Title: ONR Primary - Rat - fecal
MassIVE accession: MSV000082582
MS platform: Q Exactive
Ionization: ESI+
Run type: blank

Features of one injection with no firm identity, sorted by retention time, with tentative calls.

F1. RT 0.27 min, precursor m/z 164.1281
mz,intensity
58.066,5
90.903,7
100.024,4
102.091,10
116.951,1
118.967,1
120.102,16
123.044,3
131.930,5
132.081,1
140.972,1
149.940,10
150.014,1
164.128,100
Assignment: Likely formula C7H18NO3 ([M]+, ion C7H18NO3+). Estimated probability 0.77.
Chance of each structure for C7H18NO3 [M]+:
  tris(2-hydroxyethyl)-methylazanium, C[N+](CCO)(CCO)CCO (0.49)
  1-hydroxyethyl-bis(2-hydroxyethyl)-methylazanium, CC(O)[N+](C)(CCO)CCO (0.04)
  other (0.47)
Peaks:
  164.128: C7H18NO3+ (precursor)
  120.102: C5H14NO2+
  102.091: C5H12NO+
  58.066: C3H8N+

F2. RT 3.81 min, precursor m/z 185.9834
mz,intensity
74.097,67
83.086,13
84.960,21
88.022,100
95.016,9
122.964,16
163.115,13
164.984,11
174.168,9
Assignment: Formula: undetermined. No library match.

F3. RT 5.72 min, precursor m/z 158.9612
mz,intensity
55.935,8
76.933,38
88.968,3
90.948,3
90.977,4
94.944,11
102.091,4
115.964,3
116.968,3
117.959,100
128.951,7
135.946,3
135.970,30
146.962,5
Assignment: Likely inorganic or metal-containing ion. Estimated probability 0.80.
